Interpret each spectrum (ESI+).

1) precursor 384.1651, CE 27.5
57.071 (5, C4H9+), 69.034 (2), 81.034 (3), 85.029 (1), 85.065 (4, C5H9O+), 96.045 (2), 97.029 (2), 109.029 (2), 127.039 (2), 138.055 (100, C7H8NO2+), 139.058 (1), 229.107 (3)
Annotation: Tentative composition C18H26NO8+. Estimated probability 0.61.
Structure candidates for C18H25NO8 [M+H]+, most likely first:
- 0.13 CC(=O)NC1C(O)OC(COCc2ccccc2)C(O)C1OC(C)C(=O)O
- 0.87 something else

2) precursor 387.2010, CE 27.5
57.034 (4), 67.055 (5, C5H7+), 69.034 (12, C4H5O+), 69.929 (5), 70.066 (4), 79.055 (5, C6H7+), 81.034 (5, C5H5O+), 81.071 (6, C6H9+), 83.050 (6, C5H7O+), 85.029 (18, C4H5O2+), 86.097 (3), 93.070 (5, C7H9+), 95.050 (100, C6H7O+), 95.086 (6, C7H11+), 97.029 (13, C5H5O2+), 105.070 (8, C8H9+), 107.049 (5, C7H7O+), 107.086 (5, C8H11+), 109.065 (10, C7H9O+), 109.102 (3), 113.060 (3), 115.039 (8, C5H7O3+), 123.081 (4, C8H11O+), 127.039 (6, C6H7O3+), 135.044 (3), 137.060 (7, C8H9O2+), 151.039 (9, C8H7O3+), 151.075 (15, C9H11O2+), 165.055 (3), 167.070 (4), 169.086 (30, C9H13O3+), 189.127 (4, C13H17O+ loss of C6H14O7), 195.065 (3), 207.138 (14, C13H19O2+ loss of C6H12O6), 209.154 (5, C13H21O2+ loss of C6H10O6), 225.148 (33, C13H21O3+ loss of C6H10O5)
Annotation: Likely formula C19H30O8 ([M+H]+, ion C19H31O8+). Estimated probability 0.83.

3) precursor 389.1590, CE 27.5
55.019 (38, C3H3O+), 65.039 (12, C5H5+), 95.049 (14, C6H7O+), 103.054 (28, C8H7+), 107.049 (17, C7H7O+), 123.044 (19, C7H7O2+), 129.070 (14, C10H9+), 131.049 (33, C9H7O+), 137.059 (50, C8H9O2+), 151.075 (12, C9H11O2+), 157.065 (17, C11H9O+), 163.075 (18, C10H11O2+), 167.070 (32, C9H11O3+), 174.067 (12, C11H10O2+•), 175.076 (53, C11H11O2+), 177.054 (37, C10H9O3+), 181.050 (100, C9H9O4+), 183.065 (20, C9H11O4+), 189.091 (26, C12H13O2+), 195.101 (15, C11H15O3+ loss of C10H10O4), 199.086 (13), 201.091 (12, C13H13O2+ loss of C8H12O5), 209.081 (63, C11H13O4+ loss of C10H12O3), 219.101 (59, C13H15O3+ loss of C8H10O4), 241.097 (31), 249.091 (12), 255.113 (26), 269.092 (13), 277.086 (24, C18H13O3+ loss of C3H12O4), 283.108 (38), 309.111 (16), 311.101 (25), 329.112 (92), 339.126 (29), 357.106 (65), 371.150 (39, C21H23O6+ loss of H2O)
Annotation: Likely Medioresil, COc1cc(C2OCC3C(c4cc(OC)c(O)c(OC)c4)OCC23)ccc1O or a close isomer (C21H24O7, [M+H]+). Estimated probability 0.76.
Structure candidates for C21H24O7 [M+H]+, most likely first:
- 0.19 Medioresil, COc1cc(C2OCC3C(c4cc(OC)c(O)c(OC)c4)OCC23)ccc1O
- 0.81 something else

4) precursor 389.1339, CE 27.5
55.019 (6, C3H3O+), 103.055 (2), 107.050 (3), 137.060 (4, C8H9O2+), 167.071 (4, C9H11O3+), 175.075 (4, C11H11O2+), 177.055 (4), 181.050 (7, C9H9O4+), 199.087 (34, C12H11N2O+ loss of C7H10O6), 209.081 (4, C11H13O4+ loss of C8H8N2O3), 213.066 (4), 213.102 (6, C13H13N2O+ loss of C6H8O6), 219.102 (3), 227.082 (32, C13H11N2O2+ loss of C6H10O5), 227.115 (4), 228.088 (2), 241.061 (5, C13H9N2O3+ loss of C6H12O4), 241.097 (11, C14H13N2O2+ loss of C5H8O5), 255.077 (8, C14H11N2O3+ loss of C5H10O4), 255.113 (11, C15H15N2O2+ loss of C4H6O5), 257.093 (4), 265.098 (2), 269.092 (6, C15H13N2O3+ loss of C4H8O4), 283.072 (5, C15H11N2O4+ loss of C4H10O3), 283.108 (18, C16H15N2O3+ loss of C3H6O4), 295.108 (3), 297.087 (2), 301.082 (3), 311.103 (12, C17H15N2O4+ loss of C2H6O3), 313.119 (9, C17H17N2O4+ loss of C2H4O3), 329.113 (15, C17H17N2O5+ loss of C2H4O2), 339.096 (5), 357.108 (100, C18H17N2O6+ loss of CH4O), 358.112 (4), 375.119 (11, C18H19N2O7+ loss of CH2), 389.138 (2, C19H21N2O7+ (precursor))
Annotation: Likely formula C19H20N2O7 ([M+H]+, ion C19H21N2O7+). Estimated probability 0.73.

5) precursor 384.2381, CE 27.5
55.055 (9, C4H7+), 60.045 (31, C2H6NO+), 67.055 (15, C5H7+), 69.071 (13, C5H9+), 70.010 (8), 70.066 (7, C4H8N+), 79.055 (10, C6H7+), 81.034 (6, C5H5O+), 81.071 (11, C6H9+), 84.081 (14, C5H10N+), 86.097 (39, C5H12N+), 91.055 (8, C7H7+), 93.070 (10, C7H9+), 95.049 (15, C6H7O+), 95.086 (6, C7H11+), 97.029 (10, C5H5O2+), 107.050 (7, C7H7O+), 109.102 (7, C8H13+), 112.076 (35, C6H10NO+), 119.086 (7, C9H11+), 126.091 (9, C7H12NO+), 128.107 (54, C7H14NO+), 136.112 (7, C9H14N+), 137.096 (7, C9H13O+), 146.097 (13, C10H12N+), 163.039 (7, C9H7O3+), 164.107 (14, C10H14NO+), 165.091 (11, C10H13O2+), 182.118 (8, C10H16NO2+), 196.133 (8, C11H18NO2+ loss of C9H16O4), 206.117 (8, C12H16NO2+ loss of C8H18O4), 224.128 (100, C12H18NO3+ loss of C8H16O3), 291.195 (7), 316.095 (8), 350.233 (10), 384.238 (62, C20H34NO6+ (precursor))
Annotation: Tentative composition C20H34NO6+. Estimated probability 0.50.

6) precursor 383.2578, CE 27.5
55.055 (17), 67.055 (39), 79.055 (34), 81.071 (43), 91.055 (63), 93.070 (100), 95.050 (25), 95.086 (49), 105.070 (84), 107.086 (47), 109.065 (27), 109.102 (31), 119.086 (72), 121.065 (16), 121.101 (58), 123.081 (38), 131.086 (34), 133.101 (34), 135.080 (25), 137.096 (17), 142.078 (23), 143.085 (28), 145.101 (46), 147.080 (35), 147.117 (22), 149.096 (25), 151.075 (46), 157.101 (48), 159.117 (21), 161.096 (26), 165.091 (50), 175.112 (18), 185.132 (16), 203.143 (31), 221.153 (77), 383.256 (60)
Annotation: Low-mass fragments fit 159.117 C12H15+, 157.101 C12H13+, 149.096 C10H13O+, 147.117 C11H15+, 147.080 C10H11O+, 145.101 C11H13+, 143.085 C11H11+, 137.096 C9H13O+, 135.080 C9H11O+, 133.101 C10H13+, 131.086 C10H11+, 123.081 C8H11O+, 121.101 C9H13+, 121.065 C8H9O+, 119.086 C9H11+, 109.102 C8H13+, 109.065 C7H9O+, 107.086 C8H11+, 105.070 C8H9+, 95.086 C7H11+, 95.050 C6H7O+, 93.070 C7H9+, 91.055 C7H7+, 81.071 C6H9+, 79.055 C6H7+. Possible markers: 91.055 (benzyl or tropylium).

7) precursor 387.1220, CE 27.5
56.966 (4), 69.034 (2), 83.050 (2), 85.029 (5, C4H5O2+), 89.039 (3), 95.050 (2), 97.029 (2), 107.050 (4, C7H7O+), 111.044 (3), 117.034 (2), 123.027 (3), 134.019 (2), 135.044 (4), 139.039 (2), 145.029 (2), 147.044 (2), 151.021 (8, C8H7OS+), 162.013 (9), 163.022 (3), 163.039 (17, C9H7O3+), 167.034 (3), 167.070 (8, C9H11O3+), 177.031 (3), 179.016 (10, C9H7O2S+), 190.008 (7), 191.070 (7, C11H11O3+ loss of C5H12N2O4S), 192.064 (14), 192.079 (2), 207.089 (21, C11H13NO3+•), 208.019 (7), 223.042 (100, C11H11O3S+ loss of C5H12N2O4), 224.045 (4), 237.028 (3), 266.086 (3), 277.052 (3), 369.112 (6, C16H21N2O6S+ loss of H2O)
Annotation: Tentative composition C16H23N2O7S+. Likely class: Carboxylic acids and derivatives. Estimated probability 0.60.

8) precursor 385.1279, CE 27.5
91.055 (53, C7H7+), 95.050 (48, C6H7O+), 107.050 (46, C7H7O+), 129.070 (47, C10H9+), 141.070 (35, C11H9+), 151.039 (33, C8H7O3+), 153.070 (40, C12H9+), 165.055 (54, C9H9O3+), 165.070 (64, C13H9+), 178.077 (31, C14H10+•), 179.085 (37, C14H11+), 181.065 (41, C13H9O+), 183.081 (35, C13H11O+), 190.078 (32, C15H10+•), 203.070 (43, C12H11O3+ loss of C9H10O4), 205.101 (41, C16H13+ loss of C5H8O7), 211.075 (61, C14H11O2+ loss of C7H10O5), 227.071 (49, C14H11O3+ loss of C7H10O4), 233.096 (39, C17H13O+ loss of C4H8O6), 237.055 (32, C15H9O3+ loss of C6H12O4), 237.091 (58, C16H13O2+ loss of C5H8O5), 251.107 (45, C17H15O2+ loss of C4H6O5), 255.065 (44, C15H11O4+ loss of C6H10O3), 255.101 (39, C16H15O3+ loss of C5H6O4), 261.091 (49, C18H13O2+ loss of C3H8O5), 265.086 (100, C17H13O3+ loss of C4H8O4), 279.101 (56, C18H15O3+ loss of C3H6O4), 283.060 (41, C16H11O5+ loss of C5H10O2), 283.096 (65, C17H15O4+ loss of C4H6O3), 307.096 (58, C19H15O4+ loss of C2H6O3), 315.123 (33, C18H19O5+ loss of C3H2O2), 325.107 (46, C19H17O5+ loss of C2H4O2), 335.091 (53, C20H15O5+ loss of CH6O2), 353.102 (93), 367.117 (50), 385.127 (70, C21H21O7+ (precursor))
Annotation: Likely formula C21H20O7 ([M+H]+, ion C21H21O7+). Estimated probability 0.71.

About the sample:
Species named by the depositors: Lonicera japonica
Acquired on: Q Exactive
Study: Reference metabolome of Lonicera japonica, several tissues, redundant spectra removed
